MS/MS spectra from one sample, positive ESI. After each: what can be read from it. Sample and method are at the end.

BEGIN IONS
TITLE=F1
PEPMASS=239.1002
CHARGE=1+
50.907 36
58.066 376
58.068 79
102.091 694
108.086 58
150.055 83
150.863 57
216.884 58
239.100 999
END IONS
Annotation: Best ion formula, uncertain: C9H16N2NaO4+. Another ion of the same compound would help confirm this. Estimated probability 0.69. Retention 0.5 min.
Assigned peaks: 58.066: C3H8N+ loss of C6H8NNaO4; 102.091: C5H12NO+ loss of C4H4NNaO3; 150.055: C8H8NO2+ loss of CH8NNaO2; 239.100: C9H16N2NaO4+ precursor

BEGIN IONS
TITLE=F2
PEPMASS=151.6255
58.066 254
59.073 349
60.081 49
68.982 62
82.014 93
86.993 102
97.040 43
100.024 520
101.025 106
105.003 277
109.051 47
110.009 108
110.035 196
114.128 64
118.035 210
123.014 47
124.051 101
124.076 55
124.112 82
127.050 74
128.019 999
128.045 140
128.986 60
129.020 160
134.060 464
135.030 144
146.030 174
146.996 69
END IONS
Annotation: No annotation. Retention 0.4 min.

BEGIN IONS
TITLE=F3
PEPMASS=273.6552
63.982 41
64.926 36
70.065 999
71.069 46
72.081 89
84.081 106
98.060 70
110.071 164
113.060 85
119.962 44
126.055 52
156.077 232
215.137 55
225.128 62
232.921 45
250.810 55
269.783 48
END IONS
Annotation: Fragments with one fitting formula: 72.081 C4H10N+, 70.065 C4H8N+. Retention 0.5 min.

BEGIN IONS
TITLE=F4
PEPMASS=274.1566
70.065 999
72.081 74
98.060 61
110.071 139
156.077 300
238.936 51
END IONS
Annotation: Fragments with one fitting formula: 156.077 C6H10N3O2+, 110.071 C5H8N3+, 98.060 C5H8NO+, 72.081 C4H10N+, 70.065 C4H8N+. Retention 0.5 min.

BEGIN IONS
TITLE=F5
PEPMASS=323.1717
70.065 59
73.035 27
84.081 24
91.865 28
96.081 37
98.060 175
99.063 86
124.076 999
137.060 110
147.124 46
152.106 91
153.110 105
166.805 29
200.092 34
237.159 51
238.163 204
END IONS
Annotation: Formula candidates: C15H23N4O4+ (score 0.10, explains 61%). Fragments with one fitting formula: 124.076 C7H10NO+, 98.060 C5H8NO+, 70.065 C4H8N+. Retention 2.5 min.

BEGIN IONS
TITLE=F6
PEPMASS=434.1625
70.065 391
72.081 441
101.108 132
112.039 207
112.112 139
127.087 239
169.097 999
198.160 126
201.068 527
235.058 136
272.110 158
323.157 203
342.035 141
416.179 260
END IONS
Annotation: Losses from the precursor: C6H10O5 to 272.110. Fragments with one fitting formula: 169.097 C8H13N2O2+, 127.087 C6H11N2O+, 112.112 C7H14N+, 112.039 C5H6NO2+, 101.108 C5H13N2+, 72.081 C4H10N+, 70.065 C4H8N+. Retention 0.4 min.

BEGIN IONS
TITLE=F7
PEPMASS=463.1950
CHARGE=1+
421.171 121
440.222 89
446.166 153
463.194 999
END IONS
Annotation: Best ion formula, uncertain: C23H28N4NaO5+. Another ion of the same compound would help confirm this. Retention 3.2 min.

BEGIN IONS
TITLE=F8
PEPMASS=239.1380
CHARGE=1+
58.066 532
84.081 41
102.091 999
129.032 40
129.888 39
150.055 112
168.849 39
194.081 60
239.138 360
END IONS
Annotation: C12H19N2O3+; most likely C12H18N2O3 as [M+H]+. No structure assigned. Estimated probability 0.88. Retention 0.5 min.
Chance of each structure for C12H18N2O3 [M+H]+: 1-(1,3-benzodioxol-5-ylamino)-3-(dimethylamino)propan-2-ol, CN(C)CC(O)CNc1ccc2c(c1)OCO2: 18%; not listed: 82%
Assigned peaks: 58.066: C3H8N+ loss of C9H11NO3; 84.081: C5H10N+ loss of C7H9NO3; 102.091: C5H12NO+ loss of C7H7NO2; 150.055: C8H8NO2+ loss of C4H11NO; 194.081: C10H12NO3+ loss of C2H7N; 239.138: C12H19N2O3+ precursor

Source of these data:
Source given for the study: environmental samples
Mass spectrometer: Q Exactive
Preparation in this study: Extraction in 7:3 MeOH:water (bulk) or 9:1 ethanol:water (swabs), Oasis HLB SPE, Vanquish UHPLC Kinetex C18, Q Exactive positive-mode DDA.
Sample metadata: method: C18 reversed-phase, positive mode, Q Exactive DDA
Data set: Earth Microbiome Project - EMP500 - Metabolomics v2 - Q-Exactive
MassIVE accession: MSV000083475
